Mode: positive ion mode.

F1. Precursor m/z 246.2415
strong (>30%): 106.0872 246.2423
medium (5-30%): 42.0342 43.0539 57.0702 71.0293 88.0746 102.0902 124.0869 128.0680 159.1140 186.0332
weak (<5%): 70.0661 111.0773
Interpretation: Best ion formula, uncertain: C14H32NO2+. This scan alone may not settle the call. Eluted at 0.4 min.

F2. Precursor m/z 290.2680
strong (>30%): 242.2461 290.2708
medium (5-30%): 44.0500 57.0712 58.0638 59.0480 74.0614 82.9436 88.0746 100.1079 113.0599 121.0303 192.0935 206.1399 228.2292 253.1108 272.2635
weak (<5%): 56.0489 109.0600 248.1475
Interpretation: Low-mass fragments fit 88.0746 C4H10NO+, 59.0480 C3H7O+, 56.0489 C3H6N+, 44.0500 C2H6N+. No formula scored well. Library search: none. Eluted at 0.3 min.

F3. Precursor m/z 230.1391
strong (>30%): 124.0861 [C6H10N3+] 230.1386 [precursor]
medium (5-30%): 66.0337 [C4H4N+] 148.0854 149.0820 [C7H9N4+ (loss of C5H7N)]
weak (<5%): 82.0648 [C5H8N+] 86.0960 [C5H12N+] 147.0893 172.0839 189.1130 [C10H13N4+ (loss of C2H3N)] 212.2392
Interpretation: Best ion formula, uncertain: C12H16N5+. Likely class: Diazines. Estimated probability 0.87. Eluted at 0.2 min.

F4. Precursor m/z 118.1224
strong (>30%): 44.0500 [C2H6N+ (loss of C4H10O)] 45.0341 [C2H5O+ (loss of C4H11N)] 58.0653 [C3H8N+ (loss of C3H8O)] 59.0731 72.0809 [C4H10N+ (loss of C2H6O)] 100.1120 [C6H14N+ (loss of H2O)]
medium (5-30%): 74.0962 [C4H12N+ (loss of C2H4O)] 118.1222 [precursor]
weak (<5%): 46.0659
Interpretation: [M+H]+ of C6H15NO, probably N,N-Diethylethanolamine, CCN(CC)CCO. Estimated probability 0.80. Eluted at 0.1 min.
Possible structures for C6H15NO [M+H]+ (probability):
N,N-Diethylethanolamine, CCN(CC)CCO: 80%
something else: 20%

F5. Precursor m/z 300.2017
strong (>30%): 45.0340 [C2H5O+] 89.0594 [C4H9O2+]
medium (5-30%): 71.0846 [C5H11+] 97.0647 [C6H9O+] 133.0839 147.1153 151.0901 155.0653 159.0788 210.1786 238.1741 283.1702
weak (<5%): 96.9212 134.0915
Interpretation: [M+NH4]+ of C12H26O7, probably Hexaethylene glycol, OCCOCCOCCOCCOCCOCCO. Estimated probability 0.88. Eluted at 0.4 min.
Possible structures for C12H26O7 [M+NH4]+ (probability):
Hexaethylene glycol, OCCOCCOCCOCCOCCOCCO: 88%
something else: 12%

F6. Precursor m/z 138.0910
strong (>30%): 121.0886 [C8H11N+•] 138.0910 [precursor]
medium (5-30%): 67.0542 [C5H7+ (loss of C3H5NO)] 93.0694 [C7H9+ (loss of CH3NO)] 108.0818 110.0950
weak (<5%): 42.0350 79.0536 [C6H7+ (loss of C2H5NO)] 80.0614 95.0728 96.0544 96.0790 97.0750 110.0777 120.0806 [C8H10N+ (loss of H2O)] 123.0697
Interpretation: Likely formula C8H11NO ([M+H]+, ion C8H12NO+). Estimated probability 0.72. Eluted at 0.1 min.
Possible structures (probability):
2,4,6-Trimethylpyridine 1-oxide, Cc1cc(C)[n+]([O-])c(C)c1 as [M+H]+: 25%
1-hydroxy-2,4,5-trimethylpyridin-1-ium, Cc1cc(C)[n+](O)cc1C as [M]+: 13%
1-hydroxy-2,3,6-trimethylpyridin-1-ium, Cc1ccc(C)[n+](O)c1C as [M]+: 9%
1-hydroxy-2,3,4-trimethylpyridin-1-ium, Cc1cc[n+](O)c(C)c1C as [M]+: 7%
2,3,5-trimethyl-1-oxidopyridin-1-ium, Cc1cc(C)c(C)[n+]([O-])c1 as [M+H]+: 4%
something else: 42%

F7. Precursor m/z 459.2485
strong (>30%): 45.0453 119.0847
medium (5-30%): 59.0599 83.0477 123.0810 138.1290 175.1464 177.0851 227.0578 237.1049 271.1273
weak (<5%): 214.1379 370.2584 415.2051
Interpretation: Low-mass fragments fit 123.0810 C8H11O+, 119.0847 C9H11+, 59.0599 C2H7N2+. No formula scored well. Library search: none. Eluted at 0.3 min.

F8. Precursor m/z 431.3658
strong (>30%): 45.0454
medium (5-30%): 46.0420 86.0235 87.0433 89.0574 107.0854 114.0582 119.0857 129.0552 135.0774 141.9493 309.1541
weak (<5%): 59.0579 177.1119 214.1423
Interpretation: Low-mass fragments fit 129.0552 C6H9O3+, 119.0857 C9H11+, 107.0854 C8H11+, 87.0433 C4H7O2+, 86.0235 C3H4NO2+. No formula scored well. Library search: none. Eluted at 0.4 min.

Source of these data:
Source: Homo sapiens
Instrument: 6545 Q-TOF LC/MS
Data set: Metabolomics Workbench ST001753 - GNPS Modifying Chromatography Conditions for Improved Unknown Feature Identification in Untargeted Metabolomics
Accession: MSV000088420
